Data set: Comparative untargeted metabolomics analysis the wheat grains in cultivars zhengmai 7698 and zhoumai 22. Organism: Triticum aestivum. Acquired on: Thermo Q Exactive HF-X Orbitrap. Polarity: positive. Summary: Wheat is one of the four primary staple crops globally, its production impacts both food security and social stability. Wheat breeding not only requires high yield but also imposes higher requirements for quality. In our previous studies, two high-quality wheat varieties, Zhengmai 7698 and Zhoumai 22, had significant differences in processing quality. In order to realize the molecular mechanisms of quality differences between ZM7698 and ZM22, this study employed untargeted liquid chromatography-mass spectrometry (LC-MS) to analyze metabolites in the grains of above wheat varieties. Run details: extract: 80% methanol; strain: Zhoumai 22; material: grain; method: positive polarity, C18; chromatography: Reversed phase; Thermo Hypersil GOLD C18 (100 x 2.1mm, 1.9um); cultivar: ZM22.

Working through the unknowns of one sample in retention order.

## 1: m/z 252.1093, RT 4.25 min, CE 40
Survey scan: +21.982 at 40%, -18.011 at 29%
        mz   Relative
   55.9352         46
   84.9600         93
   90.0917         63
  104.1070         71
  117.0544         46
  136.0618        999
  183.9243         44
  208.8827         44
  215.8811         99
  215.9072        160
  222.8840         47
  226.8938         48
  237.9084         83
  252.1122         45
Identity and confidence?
Tentatively cordycepin, Nc1ncnc2c1ncn2C1OC(CO)CC1O or a related isomer (C10H13N5O3, [M+H]+). A better scan would help confirm this.
Peaks:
- 117.0544: C5H9O3+
- 136.0618: C5H6N5+
- 252.1122: C10H14N5O3+ (precursor)
Ranked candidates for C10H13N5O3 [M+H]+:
- cordycepin, Nc1ncnc2c1ncn2C1OC(CO)CC1O, p=18%
- 5'-deoxyadenosine, CC1OC(n2cnc3c(N)ncnc32)C(O)C1O, p=5%
- not listed, p=77%

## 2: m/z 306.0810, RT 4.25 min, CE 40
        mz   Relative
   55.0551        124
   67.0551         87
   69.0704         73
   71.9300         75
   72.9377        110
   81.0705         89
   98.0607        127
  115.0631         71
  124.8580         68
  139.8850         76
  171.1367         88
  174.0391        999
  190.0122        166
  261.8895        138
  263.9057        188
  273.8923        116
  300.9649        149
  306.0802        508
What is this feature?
Likely Guanosine, Nc1nc2c(ncn2C2OC(CO)C(O)C2O)c(=O)[nH]1 or a close isomer (C10H13N5O5, [M+Na]+). Likely class: Purine nucleosides. A better scan would help confirm this. The spectrum may be mixed.
Peaks:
- 55.0551: C4H7+
- 67.0551: C5H7+
- 69.0704: C5H9+
- 81.0705: C6H9+
- 98.0607: C5H8NO+
- 174.0391: C5H5N5NaO+
- 190.0122: C7H5NNaO4+
- 306.0802: C10H13N5NaO5+ (precursor)
Ranked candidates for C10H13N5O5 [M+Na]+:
- Guanosine, Nc1nc2c(ncn2C2OC(CO)C(O)C2O)c(=O)[nH]1, p=35%
- not listed, p=65%

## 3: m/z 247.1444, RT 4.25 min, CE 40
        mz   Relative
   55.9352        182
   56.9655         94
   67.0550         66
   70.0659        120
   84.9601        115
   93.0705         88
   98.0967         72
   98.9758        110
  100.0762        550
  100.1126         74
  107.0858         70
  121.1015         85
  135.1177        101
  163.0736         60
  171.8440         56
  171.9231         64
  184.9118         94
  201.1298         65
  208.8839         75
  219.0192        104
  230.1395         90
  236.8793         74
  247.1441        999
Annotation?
By mass alone: 135.1177 C10H15+, 121.1015 C9H13+, 107.0858 C8H11+, 100.1126 C6H14N+, 100.0762 C5H10NO+, 98.0967 C6H12N+, 93.0705 C7H9+, 70.0659 C4H8N+. The spectrum may be mixed.

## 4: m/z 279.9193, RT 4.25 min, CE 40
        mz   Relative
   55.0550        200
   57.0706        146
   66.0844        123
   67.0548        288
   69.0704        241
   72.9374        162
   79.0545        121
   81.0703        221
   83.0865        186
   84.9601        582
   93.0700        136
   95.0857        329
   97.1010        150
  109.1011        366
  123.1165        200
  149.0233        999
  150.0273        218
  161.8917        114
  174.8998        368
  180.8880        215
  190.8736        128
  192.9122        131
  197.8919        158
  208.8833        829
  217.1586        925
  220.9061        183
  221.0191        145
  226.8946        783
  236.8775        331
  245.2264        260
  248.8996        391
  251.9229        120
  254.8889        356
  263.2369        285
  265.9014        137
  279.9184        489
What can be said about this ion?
By mass alone: 79.0545 C6H7+, 69.0704 C5H9+, 67.0548 C5H7+, 57.0706 C4H9+, 55.0550 C4H7+. The spectrum may be mixed.

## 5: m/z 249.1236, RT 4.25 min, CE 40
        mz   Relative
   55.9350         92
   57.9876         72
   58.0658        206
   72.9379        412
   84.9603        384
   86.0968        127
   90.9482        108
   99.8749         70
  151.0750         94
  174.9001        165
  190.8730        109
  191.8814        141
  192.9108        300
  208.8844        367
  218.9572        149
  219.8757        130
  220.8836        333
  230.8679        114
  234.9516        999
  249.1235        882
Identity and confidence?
Reads as inorganic or metal-containing ion. The spectrum may be mixed.

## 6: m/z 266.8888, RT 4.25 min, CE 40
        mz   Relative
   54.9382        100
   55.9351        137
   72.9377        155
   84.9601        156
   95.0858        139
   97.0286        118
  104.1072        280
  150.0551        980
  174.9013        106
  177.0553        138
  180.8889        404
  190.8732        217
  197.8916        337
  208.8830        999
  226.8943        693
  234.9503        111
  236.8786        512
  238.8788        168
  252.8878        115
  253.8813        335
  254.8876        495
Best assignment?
Reads as inorganic or metal-containing ion. The spectrum may be mixed.

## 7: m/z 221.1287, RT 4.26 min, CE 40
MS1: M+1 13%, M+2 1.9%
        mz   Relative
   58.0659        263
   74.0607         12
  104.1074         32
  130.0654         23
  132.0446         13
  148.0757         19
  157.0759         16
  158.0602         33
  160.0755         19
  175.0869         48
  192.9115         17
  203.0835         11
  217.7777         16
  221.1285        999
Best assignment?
Likely formula C12H16N2O2 ([M+H]+, ion C12H17N2O2+).
Peaks:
- 58.0659: C3H8N+
- 74.0607: C3H8NO+
- 130.0654: C9H8N+ (loss of C3H9NO2)
- 132.0446: C8H6NO+ (loss of C4H11NO)
- 148.0757: C9H10NO+ (loss of C3H7NO)
- 157.0759: C10H9N2+ (loss of C2H8O2)
- 158.0602: C10H8NO+ (loss of C2H9NO)
- 160.0755: C10H10NO+ (loss of C2H7NO)
- 175.0869: C10H11N2O+ (loss of C2H6O)
- 221.1285: C12H17N2O2+ (precursor)
Ranked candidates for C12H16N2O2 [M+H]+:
- O=c1cccc2n1CC1CC2CN(CO)C1, p=46%
- C[N+]1([O-])CC2CC(C1)c1cccc(=O)n1C2, p=3%
- not listed, p=51%

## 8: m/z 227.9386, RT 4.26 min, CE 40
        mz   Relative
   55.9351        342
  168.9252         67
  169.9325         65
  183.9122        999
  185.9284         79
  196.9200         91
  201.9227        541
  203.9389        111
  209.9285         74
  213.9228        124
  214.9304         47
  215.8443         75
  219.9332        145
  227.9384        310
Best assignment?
Reads as inorganic or metal-containing ion.

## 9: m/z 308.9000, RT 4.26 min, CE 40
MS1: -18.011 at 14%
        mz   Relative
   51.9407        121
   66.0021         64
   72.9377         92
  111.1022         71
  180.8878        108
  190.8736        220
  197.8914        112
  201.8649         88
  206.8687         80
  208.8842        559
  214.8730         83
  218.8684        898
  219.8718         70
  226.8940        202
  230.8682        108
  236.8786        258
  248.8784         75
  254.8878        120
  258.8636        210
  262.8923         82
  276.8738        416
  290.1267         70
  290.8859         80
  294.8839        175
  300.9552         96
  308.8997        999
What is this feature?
Reads as inorganic or metal-containing ion.

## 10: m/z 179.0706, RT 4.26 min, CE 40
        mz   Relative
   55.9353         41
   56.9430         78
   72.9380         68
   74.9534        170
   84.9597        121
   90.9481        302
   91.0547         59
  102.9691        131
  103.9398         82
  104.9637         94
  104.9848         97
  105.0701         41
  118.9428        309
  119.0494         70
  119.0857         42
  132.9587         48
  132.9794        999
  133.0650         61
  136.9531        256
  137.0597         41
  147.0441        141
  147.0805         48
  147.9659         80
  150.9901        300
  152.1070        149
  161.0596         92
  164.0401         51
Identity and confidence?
By mass alone: 91.0547 C7H7+. The spectrum may be mixed.

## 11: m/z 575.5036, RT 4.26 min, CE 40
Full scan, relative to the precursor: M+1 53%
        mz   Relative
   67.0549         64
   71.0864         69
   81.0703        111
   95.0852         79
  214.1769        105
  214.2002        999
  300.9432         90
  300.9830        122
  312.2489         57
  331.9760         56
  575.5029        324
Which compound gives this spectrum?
By mass alone: 81.0703 C6H9+, 67.0549 C5H7+.

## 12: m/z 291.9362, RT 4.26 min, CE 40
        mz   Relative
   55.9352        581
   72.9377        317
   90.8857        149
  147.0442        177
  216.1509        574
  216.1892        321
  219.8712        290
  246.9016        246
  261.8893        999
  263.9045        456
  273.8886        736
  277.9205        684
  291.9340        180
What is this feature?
Reads as inorganic or metal-containing ion. The spectrum may be mixed.

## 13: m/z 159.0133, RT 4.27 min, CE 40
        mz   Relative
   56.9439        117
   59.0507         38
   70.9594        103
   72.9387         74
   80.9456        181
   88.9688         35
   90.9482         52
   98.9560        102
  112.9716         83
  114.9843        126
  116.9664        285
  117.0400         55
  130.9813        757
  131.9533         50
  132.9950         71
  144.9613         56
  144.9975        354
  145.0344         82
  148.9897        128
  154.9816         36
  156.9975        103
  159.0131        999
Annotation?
Reads as inorganic or metal-containing ion. The spectrum may be mixed.

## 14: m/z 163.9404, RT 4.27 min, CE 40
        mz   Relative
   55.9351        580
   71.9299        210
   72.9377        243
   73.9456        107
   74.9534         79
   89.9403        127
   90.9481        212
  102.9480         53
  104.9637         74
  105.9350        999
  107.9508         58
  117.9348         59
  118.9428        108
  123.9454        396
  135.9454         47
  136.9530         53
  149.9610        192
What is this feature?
Reads as inorganic or metal-containing ion. The spectrum may be mixed.

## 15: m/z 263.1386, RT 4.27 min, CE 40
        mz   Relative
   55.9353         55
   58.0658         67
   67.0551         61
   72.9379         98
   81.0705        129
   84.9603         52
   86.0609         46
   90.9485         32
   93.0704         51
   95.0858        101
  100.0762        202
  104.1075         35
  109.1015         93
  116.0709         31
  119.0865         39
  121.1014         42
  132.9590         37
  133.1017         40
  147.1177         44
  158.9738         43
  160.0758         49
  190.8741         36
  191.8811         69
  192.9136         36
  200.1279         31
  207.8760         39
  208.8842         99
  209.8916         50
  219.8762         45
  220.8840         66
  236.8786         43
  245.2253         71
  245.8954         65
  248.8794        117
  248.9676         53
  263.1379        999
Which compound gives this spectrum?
By mass alone: 147.1177 C11H15+, 133.1017 C10H13+, 121.1014 C9H13+, 119.0865 C9H11+, 116.0709 C5H10NO2+, 109.1015 C8H13+, 104.1075 C5H14NO+, 100.0762 C5H10NO+, 95.0858 C7H11+, 93.0704 C7H9+, 86.0609 C4H8NO+, 81.0705 C6H9+, 58.0658 C3H8N+. The spectrum may be mixed.
